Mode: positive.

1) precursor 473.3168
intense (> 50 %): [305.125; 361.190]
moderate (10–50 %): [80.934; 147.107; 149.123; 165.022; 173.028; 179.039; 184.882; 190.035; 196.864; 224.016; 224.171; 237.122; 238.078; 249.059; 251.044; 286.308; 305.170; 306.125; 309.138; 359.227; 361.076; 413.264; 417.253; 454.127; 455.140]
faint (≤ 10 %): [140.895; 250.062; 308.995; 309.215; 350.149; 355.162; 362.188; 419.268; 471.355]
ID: Ion formula probably C31H41N2O2+. A better scan would help confirm this. Some main peaks are unassigned, so the spectrum may be mixed. Retention 9.0 min.

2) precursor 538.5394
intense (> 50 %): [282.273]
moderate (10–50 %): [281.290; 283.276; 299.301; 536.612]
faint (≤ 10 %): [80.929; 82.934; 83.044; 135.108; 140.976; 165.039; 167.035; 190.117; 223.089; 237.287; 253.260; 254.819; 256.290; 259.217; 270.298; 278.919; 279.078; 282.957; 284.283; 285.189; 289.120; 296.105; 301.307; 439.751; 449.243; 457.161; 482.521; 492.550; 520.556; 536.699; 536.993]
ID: Ion formula probably C34H69N2O2+. The selected precursor is its M+1 isotope peak. Retention 12.2 min.

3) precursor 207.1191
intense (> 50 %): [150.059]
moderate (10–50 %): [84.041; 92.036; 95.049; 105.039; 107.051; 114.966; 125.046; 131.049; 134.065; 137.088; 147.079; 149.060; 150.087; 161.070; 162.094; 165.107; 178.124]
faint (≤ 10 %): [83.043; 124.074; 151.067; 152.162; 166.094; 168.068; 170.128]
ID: No confident formula. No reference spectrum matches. Retention 11.2 min.

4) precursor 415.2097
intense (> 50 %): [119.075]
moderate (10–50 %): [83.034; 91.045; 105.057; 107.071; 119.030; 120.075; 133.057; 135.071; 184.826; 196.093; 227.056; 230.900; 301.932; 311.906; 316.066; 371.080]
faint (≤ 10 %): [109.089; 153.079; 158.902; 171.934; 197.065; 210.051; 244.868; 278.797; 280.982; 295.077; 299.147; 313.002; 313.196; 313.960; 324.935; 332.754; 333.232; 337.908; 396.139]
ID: Ion formula probably C24H31O6+. A better scan would help confirm this. Some main peaks are unassigned, so the spectrum may be mixed. Retention 5.6 min.

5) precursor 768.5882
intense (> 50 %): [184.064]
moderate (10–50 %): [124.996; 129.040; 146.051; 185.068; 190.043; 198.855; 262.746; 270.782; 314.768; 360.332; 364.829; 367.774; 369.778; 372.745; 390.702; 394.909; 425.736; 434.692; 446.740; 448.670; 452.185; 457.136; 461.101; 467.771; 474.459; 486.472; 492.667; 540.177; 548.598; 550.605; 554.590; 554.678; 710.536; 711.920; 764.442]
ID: Ion formula probably C44H83NO7P+. Some main peaks are unassigned, so the spectrum may be mixed. Retention 7.2 min.

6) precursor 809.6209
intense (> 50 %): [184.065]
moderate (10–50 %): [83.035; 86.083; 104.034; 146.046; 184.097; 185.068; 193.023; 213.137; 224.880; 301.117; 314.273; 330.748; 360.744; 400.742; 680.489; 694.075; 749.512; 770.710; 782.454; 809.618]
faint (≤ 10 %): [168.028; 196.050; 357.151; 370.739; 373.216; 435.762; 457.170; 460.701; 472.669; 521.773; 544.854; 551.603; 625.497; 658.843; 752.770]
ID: No confident formula. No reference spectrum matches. Retention 8.6 min.

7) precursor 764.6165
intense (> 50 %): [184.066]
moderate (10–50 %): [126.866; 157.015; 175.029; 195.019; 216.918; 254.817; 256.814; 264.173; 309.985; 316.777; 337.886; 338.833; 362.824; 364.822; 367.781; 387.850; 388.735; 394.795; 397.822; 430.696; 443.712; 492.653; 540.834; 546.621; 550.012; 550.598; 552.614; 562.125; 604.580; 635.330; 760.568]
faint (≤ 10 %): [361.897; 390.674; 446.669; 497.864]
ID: Ion formula probably C42H87NO8P+. Some main peaks are unassigned, so the spectrum may be mixed. Retention 8.2 min.

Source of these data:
Organism listed for the study: Porites
Instrument: maXis
Method: maXis QTOF
Data set: Coral Interface Metabolomics
